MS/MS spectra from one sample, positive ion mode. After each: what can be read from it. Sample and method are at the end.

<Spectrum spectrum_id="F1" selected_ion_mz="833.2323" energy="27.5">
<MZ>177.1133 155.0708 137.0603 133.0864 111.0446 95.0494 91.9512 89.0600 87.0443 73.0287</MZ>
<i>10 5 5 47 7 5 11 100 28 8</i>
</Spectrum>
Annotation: Low-mass fragments fit 89.0600 C4H9O2+, 87.0443 C4H7O2+, 73.0287 C3H5O2+. No confident formula. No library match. Retention 1.2 min.

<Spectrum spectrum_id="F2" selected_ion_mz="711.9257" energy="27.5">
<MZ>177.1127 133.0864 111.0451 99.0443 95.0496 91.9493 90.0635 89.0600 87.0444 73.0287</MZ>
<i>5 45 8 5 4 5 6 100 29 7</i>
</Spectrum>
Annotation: Low-mass fragments fit 111.0451 C6H7O2+, 89.0600 C4H9O2+, 87.0444 C4H7O2+, 73.0287 C3H5O2+. No confident formula. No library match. Retention 1.2 min.

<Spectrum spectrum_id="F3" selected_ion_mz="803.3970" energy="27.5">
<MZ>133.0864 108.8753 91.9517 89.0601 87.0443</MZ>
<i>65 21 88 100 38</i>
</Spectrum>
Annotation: Low-mass fragments fit 89.0601 C4H9O2+, 87.0443 C4H7O2+. No confident formula. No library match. Retention 1.5 min.

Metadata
Sample origin: Mus musculus
Acquired on: Thermo Q Exactive Orbitrap
Sample metadata: treatment: vehicle; material: blood plasma; medium: control diet; diet: ctrl; chromatography: Reversed phase; Thermo Acclaim C30 (150 x 2.1mm,3um); sample source: Plasma
Project: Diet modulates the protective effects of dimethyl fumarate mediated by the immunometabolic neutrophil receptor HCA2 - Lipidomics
